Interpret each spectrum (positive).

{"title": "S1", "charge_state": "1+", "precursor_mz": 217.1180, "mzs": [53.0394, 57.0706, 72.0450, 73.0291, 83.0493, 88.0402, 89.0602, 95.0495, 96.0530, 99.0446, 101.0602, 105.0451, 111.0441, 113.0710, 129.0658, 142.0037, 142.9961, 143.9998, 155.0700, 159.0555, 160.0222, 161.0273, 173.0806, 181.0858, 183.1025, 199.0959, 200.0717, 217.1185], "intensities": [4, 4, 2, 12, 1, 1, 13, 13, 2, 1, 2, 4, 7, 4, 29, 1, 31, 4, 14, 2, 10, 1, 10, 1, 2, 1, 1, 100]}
Fragments with one fitting formula: 173.0806 C8H13O4+, 155.0700 C8H11O3+, 129.0658 C5H9N2O2+, 113.0710 C5H9N2O+, 111.0441 C6H7O2+, 95.0495 C6H7O+. RT = 152 s

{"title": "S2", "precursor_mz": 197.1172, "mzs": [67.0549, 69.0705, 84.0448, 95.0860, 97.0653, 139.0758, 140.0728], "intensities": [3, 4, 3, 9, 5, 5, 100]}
Composition C11H17O3+; not identified further. A better scan would help confirm this. RT = 153 s

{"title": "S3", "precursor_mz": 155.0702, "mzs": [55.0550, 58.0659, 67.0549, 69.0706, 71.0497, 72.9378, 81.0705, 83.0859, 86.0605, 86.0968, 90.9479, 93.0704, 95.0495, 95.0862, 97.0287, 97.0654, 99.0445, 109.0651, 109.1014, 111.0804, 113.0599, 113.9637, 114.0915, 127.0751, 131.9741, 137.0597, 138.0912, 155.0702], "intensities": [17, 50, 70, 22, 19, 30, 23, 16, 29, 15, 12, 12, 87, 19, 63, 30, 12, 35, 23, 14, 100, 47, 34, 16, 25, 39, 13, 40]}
Mass differences fit H2O to 137.0597, C2H2O to 113.0599, CH2O2 to 109.0651, C2H4O2 to 95.0495. Fragments with one fitting formula: 137.0597 C8H9O2+, 127.0751 C7H11O2+, 113.0599 C6H9O2+, 111.0804 C7H11O+, 109.0651 C7H9O+, 99.0445 C5H7O2+, 97.0287 C5H5O2+, 95.0495 C6H7O+, 93.0704 C7H9+, 86.0605 C4H8NO+, 83.0859 C6H11+. RT = 153 s

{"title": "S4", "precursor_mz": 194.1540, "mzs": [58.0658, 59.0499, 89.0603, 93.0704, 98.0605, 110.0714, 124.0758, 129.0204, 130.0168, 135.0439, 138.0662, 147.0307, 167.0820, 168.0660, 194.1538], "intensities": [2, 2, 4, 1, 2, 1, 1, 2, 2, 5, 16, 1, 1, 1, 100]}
Ion formula probably C12H20NO+. This spectrum alone may not be enough to confirm it. RT = 154 s

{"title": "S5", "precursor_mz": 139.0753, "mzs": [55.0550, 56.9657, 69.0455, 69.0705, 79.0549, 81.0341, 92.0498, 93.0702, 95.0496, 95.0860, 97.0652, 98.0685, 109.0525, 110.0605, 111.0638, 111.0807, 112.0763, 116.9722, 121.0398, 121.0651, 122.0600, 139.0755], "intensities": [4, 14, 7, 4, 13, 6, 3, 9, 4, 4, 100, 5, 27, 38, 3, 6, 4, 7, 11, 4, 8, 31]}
Ion C8H11O2+, likely [M+H]+ of C8H10O2; structure open. (p = 0.78). RT = 155 s.
Annotated peaks: 79.0549 C6H7+ (loss of C2H4O2) | 81.0341 C5H5O+ (loss of C3H6O) | 93.0702 C7H9+ (loss of CH2O2) | 95.0496 C6H7O+ (loss of C2H4O) | 97.0652 C6H9O+ (loss of C2H2O) | 111.0807 C7H11O+ (loss of CO) | 121.0651 C8H9O+ (loss of H2O) | 139.0755 C8H11O2+ precursor

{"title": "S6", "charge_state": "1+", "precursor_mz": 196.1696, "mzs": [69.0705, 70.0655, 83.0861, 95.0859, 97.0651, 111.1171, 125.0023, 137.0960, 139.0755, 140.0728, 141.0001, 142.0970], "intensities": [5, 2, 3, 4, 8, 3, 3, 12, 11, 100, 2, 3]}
Composition C12H22NO+; not identified further. A better scan would help confirm this. Some main peaks are unassigned, so the spectrum may be mixed. RT = 156 s

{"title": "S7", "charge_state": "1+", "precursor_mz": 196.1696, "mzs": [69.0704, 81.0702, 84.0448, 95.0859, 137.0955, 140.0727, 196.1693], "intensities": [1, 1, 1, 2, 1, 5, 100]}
Ion C12H22NO+, likely [M+H]+ of C12H21NO; structure open. A better scan would help confirm this. (p = 0.83). RT = 156 s.
Annotated peaks: 69.0704 C5H9+ | 81.0702 C6H9+ | 84.0448 C4H6NO+ | 95.0859 C7H11+ | 137.0955 C9H13O+ (loss of C3H9N) | 196.1693 C12H22NO+ precursor
Candidates for C12H21NO [M+H]+, with the chance of each: Calyxamine B, CC(=O)C=C1CC(C)(C)NC(C)(C)C1 0.14 | not listed 0.86

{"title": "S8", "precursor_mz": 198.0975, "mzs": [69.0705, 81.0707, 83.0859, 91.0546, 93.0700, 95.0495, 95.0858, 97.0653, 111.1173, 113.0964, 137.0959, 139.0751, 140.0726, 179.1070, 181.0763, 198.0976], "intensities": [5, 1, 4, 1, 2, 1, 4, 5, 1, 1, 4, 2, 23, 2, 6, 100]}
No annotation. RT = 158 s

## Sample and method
Study organism: Water
Preparation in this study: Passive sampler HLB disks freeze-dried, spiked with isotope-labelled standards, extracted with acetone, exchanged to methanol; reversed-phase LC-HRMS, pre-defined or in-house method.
This injection: material: river water passive sampler extract; method: in-house method, reversed-phase LC-HRMS
